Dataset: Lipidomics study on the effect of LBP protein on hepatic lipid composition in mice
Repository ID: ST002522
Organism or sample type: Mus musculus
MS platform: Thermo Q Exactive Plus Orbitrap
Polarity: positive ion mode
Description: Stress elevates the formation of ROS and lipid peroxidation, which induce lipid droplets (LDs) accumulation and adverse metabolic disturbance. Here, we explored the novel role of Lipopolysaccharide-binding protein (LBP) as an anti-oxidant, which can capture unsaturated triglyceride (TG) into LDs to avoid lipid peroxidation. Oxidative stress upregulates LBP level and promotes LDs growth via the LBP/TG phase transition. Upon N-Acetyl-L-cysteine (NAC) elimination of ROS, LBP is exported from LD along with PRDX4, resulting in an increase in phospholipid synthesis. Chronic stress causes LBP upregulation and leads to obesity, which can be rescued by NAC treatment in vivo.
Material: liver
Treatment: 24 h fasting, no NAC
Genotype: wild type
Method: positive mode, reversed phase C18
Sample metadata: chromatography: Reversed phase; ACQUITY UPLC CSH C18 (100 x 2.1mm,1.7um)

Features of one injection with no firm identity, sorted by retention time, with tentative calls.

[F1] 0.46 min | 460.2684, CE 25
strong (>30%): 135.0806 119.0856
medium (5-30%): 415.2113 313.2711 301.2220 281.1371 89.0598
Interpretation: Tentative composition C26H38NO6+. This scan alone may not settle the call.
Annotated peaks: 119.0856: C9H11+; 135.0806: C9H11O+; 415.2113: C24H31O6+ (C2H7N lost)

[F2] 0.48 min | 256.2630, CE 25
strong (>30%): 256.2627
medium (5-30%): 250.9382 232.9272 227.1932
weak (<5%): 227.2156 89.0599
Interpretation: Tentative composition C16H34NO+.

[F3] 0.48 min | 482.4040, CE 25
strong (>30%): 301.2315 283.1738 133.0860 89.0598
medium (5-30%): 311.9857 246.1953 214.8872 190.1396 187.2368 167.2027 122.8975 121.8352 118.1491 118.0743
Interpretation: Composition C25H56NO7+; not identified further. This scan alone may not settle the call. Much of the strong signal is not assigned to this ion.

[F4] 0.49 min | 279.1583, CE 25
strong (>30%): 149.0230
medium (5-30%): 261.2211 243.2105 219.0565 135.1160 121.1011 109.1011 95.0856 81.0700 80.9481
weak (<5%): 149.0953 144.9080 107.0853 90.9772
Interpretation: C16H23O4+; most likely C16H22O4 as [M+H]+. No structure assigned. Likely class: Benzene and substituted derivatives. This scan alone may not settle the call. The spectrum may be mixed.
Annotated peaks: 81.0700: C6H9+; 95.0856: C7H11+; 107.0853: C8H11+; 109.1011: C8H13+; 121.1011: C9H13+; 149.0230: C8H5O3+

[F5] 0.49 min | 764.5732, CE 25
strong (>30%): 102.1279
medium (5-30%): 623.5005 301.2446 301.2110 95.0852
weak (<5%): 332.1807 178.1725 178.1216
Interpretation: Low-mass fragments fit 102.1279 C6H16N+, 95.0852 C7H11+.

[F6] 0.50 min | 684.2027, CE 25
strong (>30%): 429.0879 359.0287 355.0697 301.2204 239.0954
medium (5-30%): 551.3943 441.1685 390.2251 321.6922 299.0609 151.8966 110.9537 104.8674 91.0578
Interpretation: Likely siloxane background ion.

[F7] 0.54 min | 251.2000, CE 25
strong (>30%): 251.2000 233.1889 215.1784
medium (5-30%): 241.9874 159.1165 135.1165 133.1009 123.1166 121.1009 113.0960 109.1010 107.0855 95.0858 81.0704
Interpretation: Composition C16H27O2+; not identified further.
Annotated peaks: 81.0704: C6H9+; 95.0858: C7H11+; 107.0855: C8H11+; 109.1010: C8H13+; 113.0960: C7H13O+; 121.1009: C9H13+; 123.1166: C9H15+; 133.1009: C10H13+; 135.1165: C10H15+; 251.2000: precursor

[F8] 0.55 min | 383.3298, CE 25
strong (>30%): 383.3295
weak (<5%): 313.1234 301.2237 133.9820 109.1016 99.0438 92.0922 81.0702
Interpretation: Composition C27H43O+; not identified further. This scan alone may not settle the call.

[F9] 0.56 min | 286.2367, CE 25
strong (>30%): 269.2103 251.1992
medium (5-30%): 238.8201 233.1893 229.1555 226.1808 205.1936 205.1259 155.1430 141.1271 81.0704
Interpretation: C16H32NO3+; most likely C16H28O3 as [M+NH4]+. No structure assigned.

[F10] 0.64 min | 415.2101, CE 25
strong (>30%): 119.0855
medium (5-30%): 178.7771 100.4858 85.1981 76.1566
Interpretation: Tentative composition C24H31O6+. This scan alone may not settle the call.
Annotated peaks: 119.0855: C9H11+
Possible structures (probability): Schizandrin, COc1cc2c(c(OC)c1OC)-c1c(cc(OC)c(OC)c1OC)CC(C)(O)C(C)C2 as [M+H-H2O]+ (38%); Dimethyldibenzylidene sorbitol, Cc1ccc(C2OC3COC(c4ccc(C)c(C)c4)OC3C(C(O)CO)O2)cc1C as [M+H]+ (8%); CCc1ccc(C2OC3COC(c4ccc(CC)cc4)OC3C(C(O)CO)O2)cc1 as [M+H]+ (3%); other (51%)

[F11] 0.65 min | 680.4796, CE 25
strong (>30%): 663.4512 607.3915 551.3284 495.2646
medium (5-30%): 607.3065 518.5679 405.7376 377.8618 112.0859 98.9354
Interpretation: [M+NH4]+ of C42H63O4P; probably Tris(2,4-di-tert-butylphenyl)phosphate, CC(C)(C)c1ccc(OP(=O)(Oc2ccc(C(C)(C)C)cc2C(C)(C)C)Oc2ccc(C(C)(C)C)cc2C(C)(C)C)c(C(C)(C)C)c1 or a near isomer. Likely class: Organic phosphoric acids and derivatives.
Annotated peaks: 495.2646: C30H40O4P+; 551.3284: C34H48O4P+; 607.3915: C38H56O4P+ (C4H11N lost)
Possible structures for C42H63O4P [M+NH4]+ (probability): Tris(2,4-di-tert-butylphenyl)phosphate, CC(C)(C)c1ccc(OP(=O)(Oc2ccc(C(C)(C)C)cc2C(C)(C)C)Oc2ccc(C(C)(C)C)cc2C(C)(C)C)c(C(C)(C)C)c1 (35%); tris(3,5-ditert-butylphenyl) phosphate, CC(C)(C)c1cc(OP(=O)(Oc2cc(C(C)(C)C)cc(C(C)(C)C)c2)Oc2cc(C(C)(C)C)cc(C(C)(C)C)c2)cc(C(C)(C)C)c1 (4%); other (61%)

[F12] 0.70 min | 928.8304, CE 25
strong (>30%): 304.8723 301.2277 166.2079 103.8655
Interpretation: Tentative composition C59H110NO6+.

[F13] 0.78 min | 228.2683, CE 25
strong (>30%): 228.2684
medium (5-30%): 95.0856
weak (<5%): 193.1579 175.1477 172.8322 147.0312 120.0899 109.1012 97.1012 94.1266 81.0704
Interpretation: Composition C15H34N+; not identified further. This scan alone may not settle the call. The spectrum may be mixed.

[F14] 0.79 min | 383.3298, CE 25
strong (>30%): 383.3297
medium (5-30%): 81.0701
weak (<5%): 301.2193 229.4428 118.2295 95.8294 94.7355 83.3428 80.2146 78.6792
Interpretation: Composition C27H43O+; not identified further. This scan alone may not settle the call.

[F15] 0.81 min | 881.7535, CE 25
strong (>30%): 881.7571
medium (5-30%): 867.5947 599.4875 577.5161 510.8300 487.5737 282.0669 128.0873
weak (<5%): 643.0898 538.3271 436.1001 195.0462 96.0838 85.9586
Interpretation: Composition C55H102NaO6+; not identified further. This scan alone may not settle the call.

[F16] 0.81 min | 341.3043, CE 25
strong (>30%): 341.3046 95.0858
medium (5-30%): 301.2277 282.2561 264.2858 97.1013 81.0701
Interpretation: Tentative composition C21H41O3+.
Annotated peaks: 81.0701: C6H9+; 95.0858: C7H11+; 97.1013: C7H13+; 341.3046: precursor
Possible structures for C21H40O3 [M+H]+ (probability): 17-[(2S,3R)-3-ethyloxiran-2-yl]heptadecanoic acid, CCC1OC1CCCCCCCCCCCCCCCCC(=O)O (15%); Glycidyl stearate, CCCCCCCCCCCCCCCCCC(=O)OCC1CO1 (7%); other (78%)

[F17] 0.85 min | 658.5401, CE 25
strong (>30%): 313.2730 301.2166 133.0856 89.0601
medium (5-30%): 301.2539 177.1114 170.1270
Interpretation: C41H72NO5+; most likely C41H68O5 as [M+NH4]+. No structure assigned. Likely class: Glycerolipids. This scan alone may not settle the call.
Annotated peaks: 301.2166: C20H29O2+; 301.2539: C21H33O+; 313.2730: C19H37O3+

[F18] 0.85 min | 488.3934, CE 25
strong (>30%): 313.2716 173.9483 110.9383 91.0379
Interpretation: Composition C27H54NO6+; not identified further. This scan alone may not settle the call.

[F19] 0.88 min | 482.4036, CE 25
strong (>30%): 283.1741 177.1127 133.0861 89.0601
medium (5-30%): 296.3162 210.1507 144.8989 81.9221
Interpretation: C25H56NO7+; most likely C25H52O7 as [M+NH4]+. No structure assigned. Likely class: Organooxygen compounds. This scan alone may not settle the call.
Possible structures for C25H52O7 [M+NH4]+ (probability): CCCCCCCCCCCCCOCCOCCOCCOCCOCCOCCO (45%); other (55%)

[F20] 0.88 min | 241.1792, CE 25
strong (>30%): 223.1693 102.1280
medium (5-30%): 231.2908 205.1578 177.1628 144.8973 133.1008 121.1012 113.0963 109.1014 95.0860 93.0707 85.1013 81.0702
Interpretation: Composition C14H25O3+; not identified further. Much of the strong signal is not assigned to this ion.

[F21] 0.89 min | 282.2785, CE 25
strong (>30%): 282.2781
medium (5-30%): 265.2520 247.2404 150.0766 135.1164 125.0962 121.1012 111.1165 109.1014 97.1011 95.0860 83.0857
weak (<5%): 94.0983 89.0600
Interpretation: Composition C18H36NO+; not identified further.
Annotated peaks: 83.0857: C6H11+; 95.0860: C7H11+; 97.1011: C7H13+; 109.1014: C8H13+; 111.1165: C8H15+; 121.1012: C9H13+; 125.0962: C8H13O+; 135.1164: C10H15+; 265.2520: C18H33O+ (NH3 lost); 282.2781: precursor

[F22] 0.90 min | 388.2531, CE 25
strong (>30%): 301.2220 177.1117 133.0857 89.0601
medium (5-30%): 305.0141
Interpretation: Likely Octaethylene glycol, OCCOCCOCCOCCOCCOCCOCCOCCO (C16H34O9, [M+NH4]+).
Annotated peaks: 89.0601: C4H9O2+ (piece *CCOCCO); 133.0857: C6H13O3+ (piece *CCOCCOCCO); 177.1117: C8H17O4+ (piece *CCOCCOCCOCCO)
Possible structures for C16H34O9 [M+NH4]+ (probability): Octaethylene glycol, OCCOCCOCCOCCOCCOCCOCCOCCO (89%); other (11%)

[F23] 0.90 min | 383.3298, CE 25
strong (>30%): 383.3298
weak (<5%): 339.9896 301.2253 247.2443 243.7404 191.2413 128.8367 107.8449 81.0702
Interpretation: Composition C27H43O+; not identified further. This scan alone may not settle the call.

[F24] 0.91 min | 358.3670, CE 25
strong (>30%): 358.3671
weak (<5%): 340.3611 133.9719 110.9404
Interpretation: Tentative composition C22H48NO2+. This scan alone may not settle the call.

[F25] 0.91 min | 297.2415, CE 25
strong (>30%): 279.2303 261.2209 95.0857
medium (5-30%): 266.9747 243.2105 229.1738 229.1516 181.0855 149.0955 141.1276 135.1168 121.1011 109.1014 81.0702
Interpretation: Composition C18H33O3+; not identified further.
Annotated peaks: 81.0702: C6H9+; 95.0857: C7H11+; 109.1014: C8H13+; 121.1011: C9H13+; 135.1168: C10H15+; 141.1276: C9H17O+; 149.0955: C10H13O+; 243.2105: C18H27+ (3 H2O lost); 261.2209: C18H29O+ (2 H2O lost)

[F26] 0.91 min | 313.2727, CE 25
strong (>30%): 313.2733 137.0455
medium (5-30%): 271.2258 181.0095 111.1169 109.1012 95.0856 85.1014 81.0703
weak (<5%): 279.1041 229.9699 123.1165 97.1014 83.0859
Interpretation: Tentative composition C19H37O3+. May be an in-source fragment. Much of the strong signal is not assigned to this ion. The spectrum may be mixed.

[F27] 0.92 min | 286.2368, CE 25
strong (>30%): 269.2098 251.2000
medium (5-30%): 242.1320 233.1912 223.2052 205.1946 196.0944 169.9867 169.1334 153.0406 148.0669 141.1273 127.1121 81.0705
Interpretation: C16H32NO3+; most likely C16H28O3 as [M+NH4]+. No structure assigned.
Annotated peaks: 81.0705: C6H9+; 127.1121: C8H15O+; 141.1273: C9H17O+; 205.1946: C15H25+ (CH7NO3 lost); 223.2052: C15H27O+ (CH5NO2 lost); 233.1912: C16H25O+ (2 H2O + NH3 lost); 251.2000: C16H27O2+ (H2O + NH3 lost)

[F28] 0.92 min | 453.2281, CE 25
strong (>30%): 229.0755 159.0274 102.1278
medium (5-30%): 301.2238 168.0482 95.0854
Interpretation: Low-mass fragments fit 102.1278 C6H16N+, 95.0854 C7H11+.

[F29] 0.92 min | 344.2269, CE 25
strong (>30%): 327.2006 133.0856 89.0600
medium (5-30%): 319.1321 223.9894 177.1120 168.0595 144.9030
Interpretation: [M+NH4]+ of C14H30O8; best candidate, uncertain: heptaethylene glycol, OCCOCCOCCOCCOCCOCCOCCO. Likely class: Organooxygen compounds.
Annotated peaks: 89.0600: C4H9O2+; 133.0856: C6H13O3+; 177.1120: C8H17O4+; 327.2006: C14H31O8+ (NH3 lost)
Possible structures for C14H30O8 [M+NH4]+ (probability): heptaethylene glycol, OCCOCCOCCOCCOCCOCCOCCO (53%); other (47%)
